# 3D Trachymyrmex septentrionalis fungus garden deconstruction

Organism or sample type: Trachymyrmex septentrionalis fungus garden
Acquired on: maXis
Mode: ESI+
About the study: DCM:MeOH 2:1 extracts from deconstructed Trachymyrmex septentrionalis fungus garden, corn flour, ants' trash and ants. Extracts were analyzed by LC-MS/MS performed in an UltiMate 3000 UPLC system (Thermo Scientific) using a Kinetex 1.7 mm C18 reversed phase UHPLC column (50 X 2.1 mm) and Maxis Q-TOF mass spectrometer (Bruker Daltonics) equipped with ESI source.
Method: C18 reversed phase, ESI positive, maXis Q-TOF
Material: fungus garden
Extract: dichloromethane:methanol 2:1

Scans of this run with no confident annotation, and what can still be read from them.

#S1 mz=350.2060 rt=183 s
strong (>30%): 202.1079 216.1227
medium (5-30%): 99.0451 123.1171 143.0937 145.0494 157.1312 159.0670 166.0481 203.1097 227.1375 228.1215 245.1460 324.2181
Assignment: By mass alone: 123.1171 C9H15+, 99.0451 C5H7O2+. No confident formula. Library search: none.

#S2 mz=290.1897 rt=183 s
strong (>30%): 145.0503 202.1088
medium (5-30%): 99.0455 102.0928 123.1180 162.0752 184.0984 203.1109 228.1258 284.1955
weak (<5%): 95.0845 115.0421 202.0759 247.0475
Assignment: By mass alone: 123.1180 C9H15+, 102.0928 C5H12NO+. No confident formula. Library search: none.

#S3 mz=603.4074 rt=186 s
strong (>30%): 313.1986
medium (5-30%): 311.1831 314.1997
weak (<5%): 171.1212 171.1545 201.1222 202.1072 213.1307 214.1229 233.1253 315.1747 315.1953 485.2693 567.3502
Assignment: No confident formula. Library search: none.

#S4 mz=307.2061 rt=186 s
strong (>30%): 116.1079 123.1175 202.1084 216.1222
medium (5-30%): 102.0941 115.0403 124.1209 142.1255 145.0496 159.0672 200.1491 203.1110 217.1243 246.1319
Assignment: By mass alone: 123.1175 C9H15+, 116.1079 C6H14NO+. No confident formula. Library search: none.

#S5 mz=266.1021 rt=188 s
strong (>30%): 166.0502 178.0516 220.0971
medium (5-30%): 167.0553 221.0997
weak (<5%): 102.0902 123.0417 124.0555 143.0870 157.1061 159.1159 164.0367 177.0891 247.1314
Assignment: Ion C13H16NO5+, likely [M+H]+ of C13H15NO5; structure open. This scan alone may not settle the call. Confidence 0.77.
Annotated peaks: 166.0502: C8H8NO3+ | 178.0516: C9H8NO3+ (loss of C4H8O2) | 220.0971: C12H14NO3+ (loss of CH2O2)

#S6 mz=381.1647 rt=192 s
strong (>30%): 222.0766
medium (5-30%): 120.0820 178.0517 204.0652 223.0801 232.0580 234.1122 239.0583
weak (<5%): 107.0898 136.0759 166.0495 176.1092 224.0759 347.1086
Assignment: Ion C18H25N2O7+, likely [M+H]+ of C18H24N2O7; structure open. Likely class: Carboxylic acids and derivatives. Confidence 0.76.
Annotated peaks: 120.0820: C8H10N+ | 166.0495: C8H8NO3+ | 178.0517: C9H8NO3+ | 204.0652: C11H10NO3+ | 222.0766: C11H12NO4+ | 234.1122: C13H16NO3+

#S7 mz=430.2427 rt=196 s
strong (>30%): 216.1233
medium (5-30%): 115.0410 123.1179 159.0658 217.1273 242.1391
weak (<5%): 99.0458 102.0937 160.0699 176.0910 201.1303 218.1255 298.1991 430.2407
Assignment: Likely COC(=O)CCC(=O)OCCN1C(C)(C)CC(OC(=O)CCC(=O)OC)CC1(C)C (C21H35NO8, [M+H]+). Likely class: Carboxylic acids and derivatives. Confidence 0.78.
Annotated peaks: 123.1179: C9H15+ | 159.0658: C7H11O4+ | 216.1233: C10H18NO4+ | 242.1391: C12H20NO4+ | 430.2407: precursor
Chance of each structure for C21H35NO8 [M+H]+: COC(=O)CCC(=O)OCCN1C(C)(C)CC(OC(=O)CCC(=O)OC)CC1(C)C: 0.78 | not listed: 0.22

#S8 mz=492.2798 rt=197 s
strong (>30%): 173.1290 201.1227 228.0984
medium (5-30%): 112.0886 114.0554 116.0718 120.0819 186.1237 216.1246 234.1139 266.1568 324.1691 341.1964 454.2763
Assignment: By mass alone: 120.0819 C8H10N+, 116.0718 C5H10NO2+, 114.0554 C5H8NO2+. Commonly read as 120.0819 (phenylalanine immonium), though other structures fit. No confident formula. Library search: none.

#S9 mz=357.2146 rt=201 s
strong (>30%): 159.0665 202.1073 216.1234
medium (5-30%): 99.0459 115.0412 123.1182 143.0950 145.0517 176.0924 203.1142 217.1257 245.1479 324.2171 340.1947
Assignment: Probably not a sample metabolite as such: magnesium adduct ion, MgC17H34N2O2Cl+. Confidence 0.51.

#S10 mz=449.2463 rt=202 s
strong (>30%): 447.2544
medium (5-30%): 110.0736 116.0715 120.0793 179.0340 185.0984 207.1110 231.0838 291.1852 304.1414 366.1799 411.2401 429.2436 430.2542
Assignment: Mass differences fit HF to 429.2436. By mass alone: 116.0715 C5H10NO2+. No confident formula. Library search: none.

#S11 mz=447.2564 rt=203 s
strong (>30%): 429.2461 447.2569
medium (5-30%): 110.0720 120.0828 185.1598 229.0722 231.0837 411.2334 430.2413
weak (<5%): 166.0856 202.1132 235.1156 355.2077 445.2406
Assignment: Ion C20H40NaO9+, likely [M+Na]+ of C20H40O9; structure open. This scan alone may not settle the call. Confidence 0.77.
Annotated peaks: 229.0722: C10H13O6+ | 231.0837: C8H16NaO6+ | 429.2461: C20H38NaO8+ (loss of H2O) | 447.2569: precursor

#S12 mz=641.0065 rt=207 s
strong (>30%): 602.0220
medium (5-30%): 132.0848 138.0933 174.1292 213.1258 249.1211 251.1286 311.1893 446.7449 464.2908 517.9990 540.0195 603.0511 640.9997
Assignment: By mass alone: 174.1292 C12H16N+. No confident formula. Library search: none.

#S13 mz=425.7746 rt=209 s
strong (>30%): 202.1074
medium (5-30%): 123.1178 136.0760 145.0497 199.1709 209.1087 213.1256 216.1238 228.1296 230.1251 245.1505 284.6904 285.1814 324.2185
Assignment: By mass alone: 123.1178 C9H15+. No confident formula. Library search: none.

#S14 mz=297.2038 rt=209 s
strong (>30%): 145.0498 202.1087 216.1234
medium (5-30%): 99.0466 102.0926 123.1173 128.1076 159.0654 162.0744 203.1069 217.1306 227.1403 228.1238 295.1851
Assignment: By mass alone: 102.0926 C5H12NO+. No confident formula. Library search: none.

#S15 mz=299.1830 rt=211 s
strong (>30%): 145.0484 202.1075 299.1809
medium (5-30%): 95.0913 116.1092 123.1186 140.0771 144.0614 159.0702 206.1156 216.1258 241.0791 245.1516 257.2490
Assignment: Mass differences fit 3 H2O to 245.1516. No confident formula. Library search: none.

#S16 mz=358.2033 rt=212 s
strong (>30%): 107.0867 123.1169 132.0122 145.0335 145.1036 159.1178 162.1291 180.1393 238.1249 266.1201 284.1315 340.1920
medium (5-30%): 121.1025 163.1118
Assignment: Ion C18H32NO4S+, likely [M+H]+ of C18H31NO4S; structure open. Confidence 0.89.
Annotated peaks: 107.0867: C8H11+ | 121.1025: C9H13+ | 123.1169: C9H15+ | 132.0122: C4H6NO2S+ | 159.1178: C12H15+ | 162.1291: C11H16N+ | 163.1118: C11H15O+ | 180.1393: C11H18NO+ | 284.1315: C14H22NO3S+ (loss of C4H10O)

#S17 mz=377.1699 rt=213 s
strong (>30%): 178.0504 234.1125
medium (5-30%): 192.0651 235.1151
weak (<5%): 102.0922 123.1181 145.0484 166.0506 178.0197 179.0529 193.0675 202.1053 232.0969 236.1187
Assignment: Ion C19H25N2O6+, likely [M+H]+ of C19H24N2O6; structure open. Likely class: Carboxylic acids and derivatives. Confidence 0.84.
Annotated peaks: 178.0504: C9H8NO3+ | 192.0651: C10H10NO3+ | 234.1125: C13H16NO3+
Chance of each structure for C19H24N2O6 [M+H]+: CC(C)CC(C(=O)N1CCCC1C(=O)O)N1Cc2c(O)cc(O)cc2C1=O (in silico): 0.18 | not listed: 0.82

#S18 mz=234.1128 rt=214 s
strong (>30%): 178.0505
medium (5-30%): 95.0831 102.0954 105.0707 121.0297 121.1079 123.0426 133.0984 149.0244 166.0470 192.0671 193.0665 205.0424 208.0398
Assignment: Ion C13H16NO3+, likely [M+H]+ of C13H15NO3; structure open. Confidence 0.75.
Annotated peaks: 105.0707: C8H9+ | 121.0297: C7H5O2+ | 149.0244: C8H5O3+ (loss of C5H11N) | 178.0505: C9H8NO3+ (loss of C4H8) | 192.0671: C10H10NO3+ (loss of C3H6)

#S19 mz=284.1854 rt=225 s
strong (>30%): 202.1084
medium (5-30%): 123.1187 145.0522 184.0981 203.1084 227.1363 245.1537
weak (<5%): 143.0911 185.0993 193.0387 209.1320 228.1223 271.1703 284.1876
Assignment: Ion formula probably C15H26NO4+. Confidence 0.81.
Annotated peaks: 145.0522: C9H7NO+• | 184.0981: C9H14NO3+ | 202.1084: C9H16NO4+ (loss of C6H10) | 203.1084: C13H15O2+ (loss of C2H11NO2) | 228.1223: C11H18NO4+ (loss of C4H8) | 284.1876: precursor

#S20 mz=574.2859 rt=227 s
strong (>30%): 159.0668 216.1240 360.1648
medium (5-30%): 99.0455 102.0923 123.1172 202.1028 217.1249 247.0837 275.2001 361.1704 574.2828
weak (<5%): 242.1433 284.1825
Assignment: Ion formula probably C27H44NO12+. Confidence 0.78.
Annotated peaks: 99.0455: C5H7O2+ | 102.0923: C5H12NO+ | 123.1172: C9H15+ | 159.0668: C7H11O4+ | 216.1240: C10H18NO4+ | 247.0837: C10H15O7+ | 275.2001: C18H27O2+ | 360.1648: C16H26NO8+ | 574.2828: precursor

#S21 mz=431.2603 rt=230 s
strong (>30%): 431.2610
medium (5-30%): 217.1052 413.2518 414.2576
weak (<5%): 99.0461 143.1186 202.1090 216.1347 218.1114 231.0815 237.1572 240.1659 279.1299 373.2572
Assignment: Ion C20H40NaO8+, likely [M+Na]+ of C20H40O8; structure open. Confidence 0.78.
Annotated peaks: 217.1052: C8H18NaO5+ | 413.2518: C20H38NaO7+ (loss of H2O) | 431.2610: precursor

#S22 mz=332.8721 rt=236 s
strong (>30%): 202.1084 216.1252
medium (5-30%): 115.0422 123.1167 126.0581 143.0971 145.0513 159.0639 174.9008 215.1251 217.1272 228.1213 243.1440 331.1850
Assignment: By mass alone: 123.1167 C9H15+. No confident formula. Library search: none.

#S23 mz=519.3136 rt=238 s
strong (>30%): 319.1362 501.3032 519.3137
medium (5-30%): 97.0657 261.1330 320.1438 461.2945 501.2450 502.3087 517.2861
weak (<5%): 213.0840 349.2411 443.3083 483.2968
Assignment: Mass differences fit H2O to 501.3032. By mass alone: 97.0657 C6H9O+. No confident formula. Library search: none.

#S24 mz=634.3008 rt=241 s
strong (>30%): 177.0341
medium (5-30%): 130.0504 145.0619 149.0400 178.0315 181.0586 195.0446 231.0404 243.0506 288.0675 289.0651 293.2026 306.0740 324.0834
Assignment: Ion formula probably C28H48N3O11S+. This scan alone may not settle the call. Confidence 0.79.
Annotated peaks: 130.0504: C5H8NO3+ | 145.0619: C5H9N2O3+ | 231.0404: C11H7N2O4+ | 243.0506: C10H11O7+ | 293.2026: C20H25N2+ | 306.0740: C13H12N3O6+

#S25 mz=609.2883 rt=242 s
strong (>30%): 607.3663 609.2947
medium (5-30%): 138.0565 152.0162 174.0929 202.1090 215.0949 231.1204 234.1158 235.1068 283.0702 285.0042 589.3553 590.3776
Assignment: The ion is C30H42N4NaO8+. This scan alone may not settle the call. Some main peaks are unassigned, so the spectrum may be mixed.

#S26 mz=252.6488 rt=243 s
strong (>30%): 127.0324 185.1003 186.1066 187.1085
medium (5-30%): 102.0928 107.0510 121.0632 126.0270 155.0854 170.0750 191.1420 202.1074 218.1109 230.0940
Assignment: No confident formula. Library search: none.

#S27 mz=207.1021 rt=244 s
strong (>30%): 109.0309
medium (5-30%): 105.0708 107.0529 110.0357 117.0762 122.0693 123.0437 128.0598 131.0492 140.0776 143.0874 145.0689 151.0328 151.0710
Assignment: The ion is C12H15O3+. This scan alone may not settle the call. Some main peaks are unassigned, so the spectrum may be mixed.

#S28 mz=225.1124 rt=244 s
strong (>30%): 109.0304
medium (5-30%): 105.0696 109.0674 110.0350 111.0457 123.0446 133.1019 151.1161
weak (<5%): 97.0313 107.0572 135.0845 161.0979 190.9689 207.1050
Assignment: The ion is C12H17O4+. This scan alone may not settle the call. Some main peaks are unassigned, so the spectrum may be mixed.

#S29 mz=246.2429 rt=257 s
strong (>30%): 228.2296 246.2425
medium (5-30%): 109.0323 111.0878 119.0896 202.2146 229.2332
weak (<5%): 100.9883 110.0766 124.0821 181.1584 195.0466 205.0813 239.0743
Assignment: Ion formula probably C14H32NO2+. This scan alone may not settle the call.
